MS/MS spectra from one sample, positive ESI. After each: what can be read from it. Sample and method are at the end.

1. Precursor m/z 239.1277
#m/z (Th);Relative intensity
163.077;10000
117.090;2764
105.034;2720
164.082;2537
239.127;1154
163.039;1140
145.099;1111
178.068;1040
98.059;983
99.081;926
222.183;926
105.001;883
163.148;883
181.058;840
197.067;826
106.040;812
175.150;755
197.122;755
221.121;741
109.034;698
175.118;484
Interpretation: Likely formula C13H18O4 ([M+H]+, ion C13H19O4+). tR 4.8 min.
Peaks:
- 99.081 C6H11O+
- 105.034 C7H5O+
- 117.090 C6H13O2+
- 163.077 C10H11O2+
- 239.127 C13H19O4+ (precursor)
Ranked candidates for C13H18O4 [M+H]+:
- 1-(2-hydroxypropoxy)propan-2-yl benzoate, CC(O)COCC(C)OC(=O)c1ccccc1, p=38%
- 1-(1-hydroxypropan-2-yloxy)propan-2-yl benzoate, CC(CO)OCC(C)OC(=O)c1ccccc1, p=9%
- none of these, p=53%

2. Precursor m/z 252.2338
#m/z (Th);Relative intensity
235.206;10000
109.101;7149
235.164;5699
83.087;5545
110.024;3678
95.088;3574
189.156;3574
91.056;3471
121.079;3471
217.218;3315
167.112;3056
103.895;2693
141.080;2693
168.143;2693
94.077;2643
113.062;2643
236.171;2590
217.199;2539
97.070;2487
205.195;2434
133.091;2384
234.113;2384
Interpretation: Tentative composition C16H30NO+. This scan alone may not settle the call. tR 5.0 min.

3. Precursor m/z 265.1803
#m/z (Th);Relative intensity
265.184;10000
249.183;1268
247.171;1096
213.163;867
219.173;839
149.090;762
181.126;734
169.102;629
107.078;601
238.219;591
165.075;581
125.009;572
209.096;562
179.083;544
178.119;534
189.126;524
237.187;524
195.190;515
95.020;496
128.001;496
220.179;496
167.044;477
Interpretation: Tentative formulas, best first: C16H25O3+ 0.80. Under C16H25O3+: fragments: 247.171 C16H23O2+, 237.187 C15H25O2+, 219.173 C15H23O+, 189.126 C13H17O+, 169.102 C13H13+. Precursor loses H2O to 247.171, CO to 237.187. tR 4.9 min.

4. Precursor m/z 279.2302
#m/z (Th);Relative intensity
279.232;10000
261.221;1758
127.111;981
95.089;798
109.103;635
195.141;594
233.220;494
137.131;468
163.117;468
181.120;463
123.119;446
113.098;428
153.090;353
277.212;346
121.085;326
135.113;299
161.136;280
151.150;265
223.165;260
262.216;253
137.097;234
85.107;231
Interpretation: Ion formula C18H31O2+; adduct and structure open. tR 4.9 min.

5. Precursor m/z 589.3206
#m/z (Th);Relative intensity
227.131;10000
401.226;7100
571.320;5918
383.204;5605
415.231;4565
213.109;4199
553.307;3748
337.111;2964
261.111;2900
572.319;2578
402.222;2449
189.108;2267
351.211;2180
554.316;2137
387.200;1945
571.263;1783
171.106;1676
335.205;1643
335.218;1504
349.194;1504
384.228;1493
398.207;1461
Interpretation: Ion formula C29H49O12+; adduct and structure open. This scan alone may not settle the call. Much of the strong signal is not assigned to this ion. tR 5.1 min.

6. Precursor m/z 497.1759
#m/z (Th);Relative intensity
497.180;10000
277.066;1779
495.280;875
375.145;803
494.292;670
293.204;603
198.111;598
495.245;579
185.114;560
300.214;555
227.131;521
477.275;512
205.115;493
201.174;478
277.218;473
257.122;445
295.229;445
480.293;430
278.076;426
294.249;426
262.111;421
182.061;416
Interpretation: Tentative composition C25H30NaO9+. This scan alone may not settle the call. tR 5.2 min.

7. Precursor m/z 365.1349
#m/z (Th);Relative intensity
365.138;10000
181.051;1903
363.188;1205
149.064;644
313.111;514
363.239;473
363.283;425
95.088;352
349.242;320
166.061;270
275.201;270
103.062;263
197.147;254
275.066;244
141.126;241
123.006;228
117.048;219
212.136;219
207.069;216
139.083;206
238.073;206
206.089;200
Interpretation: Ion formula C20H22NaO5+; adduct and structure open. This ion alone may not settle the call. tR 5.1 min.

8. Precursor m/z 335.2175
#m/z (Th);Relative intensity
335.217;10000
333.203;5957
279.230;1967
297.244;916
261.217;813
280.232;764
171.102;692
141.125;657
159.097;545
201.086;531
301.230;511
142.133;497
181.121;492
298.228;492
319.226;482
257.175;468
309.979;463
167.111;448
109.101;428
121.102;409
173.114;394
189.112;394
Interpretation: Tentative composition C18H32NaO4+. This scan alone may not settle the call. tR 4.9 min.

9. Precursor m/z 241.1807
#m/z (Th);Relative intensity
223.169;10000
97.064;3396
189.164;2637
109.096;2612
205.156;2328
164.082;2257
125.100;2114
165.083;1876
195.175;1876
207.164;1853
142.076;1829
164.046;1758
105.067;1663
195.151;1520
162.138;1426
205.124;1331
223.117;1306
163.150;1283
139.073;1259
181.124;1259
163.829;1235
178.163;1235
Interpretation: Tentative formulas, best first: C14H25O3+ 0.68. Under C14H25O3+: main product ions: 223.169 C14H23O2+, 195.175 C13H23O+, 163.150 C12H19+, 97.064 C6H9O+. Precursor loses CH2O2 to 195.175. tR 5.0 min.

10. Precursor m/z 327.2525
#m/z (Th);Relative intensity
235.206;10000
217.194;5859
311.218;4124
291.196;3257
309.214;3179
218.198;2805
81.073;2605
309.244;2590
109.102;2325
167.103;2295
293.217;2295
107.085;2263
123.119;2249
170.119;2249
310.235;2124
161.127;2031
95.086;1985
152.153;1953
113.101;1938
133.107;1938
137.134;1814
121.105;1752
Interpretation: Probably MG 16:2, C19H34O4, as [M+H]+. Much of the strong signal is not assigned to this ion. tR 5.2 min.

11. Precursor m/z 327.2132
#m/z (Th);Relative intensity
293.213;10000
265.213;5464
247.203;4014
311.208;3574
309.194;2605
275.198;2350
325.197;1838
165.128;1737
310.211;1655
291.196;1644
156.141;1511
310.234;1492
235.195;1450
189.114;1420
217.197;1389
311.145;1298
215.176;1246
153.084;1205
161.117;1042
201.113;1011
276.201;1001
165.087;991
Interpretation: Tentative composition C18H31O5+. This scan alone may not settle the call. tR 5.1 min.

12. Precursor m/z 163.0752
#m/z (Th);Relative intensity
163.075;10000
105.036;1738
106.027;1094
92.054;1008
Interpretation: Tentative composition C10H11O2+. This scan alone may not settle the call. tR 5.1 min.

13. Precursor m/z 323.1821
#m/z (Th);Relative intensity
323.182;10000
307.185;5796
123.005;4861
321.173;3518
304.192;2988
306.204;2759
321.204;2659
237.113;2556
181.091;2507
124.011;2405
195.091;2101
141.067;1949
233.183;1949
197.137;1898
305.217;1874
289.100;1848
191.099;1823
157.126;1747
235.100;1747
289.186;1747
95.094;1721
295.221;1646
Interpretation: Tentative composition C18H27O5+. This scan alone may not settle the call. Much of the strong signal is not assigned to this ion. tR 4.9 min.

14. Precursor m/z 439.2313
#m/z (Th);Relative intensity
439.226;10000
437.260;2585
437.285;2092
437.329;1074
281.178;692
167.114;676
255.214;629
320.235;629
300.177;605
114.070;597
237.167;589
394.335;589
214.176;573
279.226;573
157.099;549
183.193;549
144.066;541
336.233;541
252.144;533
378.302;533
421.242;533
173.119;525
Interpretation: Tentative composition C21H36NaO8+. This ion alone may not settle the call. tR 5.0 min.

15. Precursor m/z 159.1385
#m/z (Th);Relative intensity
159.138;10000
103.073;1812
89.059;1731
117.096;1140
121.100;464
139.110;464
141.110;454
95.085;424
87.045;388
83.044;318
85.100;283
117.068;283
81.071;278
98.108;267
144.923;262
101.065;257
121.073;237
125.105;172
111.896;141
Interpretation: Ion formula C9H19O2+; adduct and structure open. This scan alone may not settle the call. tR 5.1 min.

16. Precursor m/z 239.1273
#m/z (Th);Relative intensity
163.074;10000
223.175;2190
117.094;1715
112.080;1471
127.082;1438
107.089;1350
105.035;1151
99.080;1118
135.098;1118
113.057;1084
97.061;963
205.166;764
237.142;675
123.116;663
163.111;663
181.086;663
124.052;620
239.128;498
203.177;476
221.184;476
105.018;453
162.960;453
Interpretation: Ion formula C13H19O4+; adduct and structure open. This scan alone may not settle the call. Much of the strong signal is not assigned to this ion. tR 5.2 min.

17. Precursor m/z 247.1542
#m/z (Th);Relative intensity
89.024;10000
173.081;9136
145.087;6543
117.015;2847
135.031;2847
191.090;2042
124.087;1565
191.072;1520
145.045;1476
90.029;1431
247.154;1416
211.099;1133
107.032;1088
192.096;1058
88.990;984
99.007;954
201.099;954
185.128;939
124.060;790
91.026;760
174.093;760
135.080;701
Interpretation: Likely formula C12H22O5 ([M+H]+, ion C12H23O5+). This scan alone may not settle the call. tR 4.8 min.
Peaks:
- 89.024 C3H5O3+
- 99.007 C4H3O3+
- 135.080 C9H11O+
- 145.087 C7H13O3+
- 173.081 C8H13O4+
- 191.090 C8H15O5+
- 247.154 C12H23O5+ (precursor)
Ranked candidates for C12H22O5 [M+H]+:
- dibutyl (s)-malate, CCCCOC(=O)CC(O)C(=O)OCCCC, p=17%
- butyl 2-(2-butoxy-2-oxoethoxy)acetate, CCCCOC(=O)COCC(=O)OCCCC, p=5%
- none of these, p=78%

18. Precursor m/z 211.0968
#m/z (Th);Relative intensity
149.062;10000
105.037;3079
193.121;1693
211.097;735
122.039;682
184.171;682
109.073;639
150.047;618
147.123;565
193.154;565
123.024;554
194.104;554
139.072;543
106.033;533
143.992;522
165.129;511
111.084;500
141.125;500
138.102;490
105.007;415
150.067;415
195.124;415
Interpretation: Ion formula C11H15O4+; adduct and structure open. This scan alone may not settle the call. Much of the strong signal is not assigned to this ion. tR 4.9 min.

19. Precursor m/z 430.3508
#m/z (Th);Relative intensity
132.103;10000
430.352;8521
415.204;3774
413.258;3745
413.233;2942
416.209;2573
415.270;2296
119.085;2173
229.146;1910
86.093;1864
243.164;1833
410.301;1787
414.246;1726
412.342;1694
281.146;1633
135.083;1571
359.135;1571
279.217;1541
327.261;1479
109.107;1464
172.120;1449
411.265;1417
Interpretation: Tentative composition C24H48NO5+. Much of the strong signal is not assigned to this ion. tR 5.2 min.

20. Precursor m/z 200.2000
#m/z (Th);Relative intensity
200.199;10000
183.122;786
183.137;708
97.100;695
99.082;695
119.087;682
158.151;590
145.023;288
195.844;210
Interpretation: Tentative composition C12H26NO+. This scan alone may not settle the call. tR 5.2 min.

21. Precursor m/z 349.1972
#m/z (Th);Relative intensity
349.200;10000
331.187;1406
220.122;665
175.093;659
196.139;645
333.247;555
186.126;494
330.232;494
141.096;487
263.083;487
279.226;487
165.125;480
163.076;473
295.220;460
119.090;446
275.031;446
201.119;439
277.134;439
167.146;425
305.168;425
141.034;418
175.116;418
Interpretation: Tentative composition C20H29O5+. This scan alone may not settle the call. tR 5.2 min.

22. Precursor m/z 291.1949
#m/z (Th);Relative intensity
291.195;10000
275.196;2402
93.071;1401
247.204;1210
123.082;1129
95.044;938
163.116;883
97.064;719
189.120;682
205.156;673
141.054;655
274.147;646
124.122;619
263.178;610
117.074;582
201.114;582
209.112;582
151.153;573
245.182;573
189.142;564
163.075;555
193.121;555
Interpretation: Tentative composition C18H27O3+. This scan alone may not settle the call. tR 5.2 min.

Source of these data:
Species: Homo sapiens
Acquired on: maXis
Preparation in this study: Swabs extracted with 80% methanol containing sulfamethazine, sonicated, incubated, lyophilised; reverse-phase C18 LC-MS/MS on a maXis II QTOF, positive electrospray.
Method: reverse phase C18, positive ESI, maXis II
Treatment: decomposition of donor body outdoors
Material: skin swab
Clinical group: deceased
Extract: 80% methanol
Project: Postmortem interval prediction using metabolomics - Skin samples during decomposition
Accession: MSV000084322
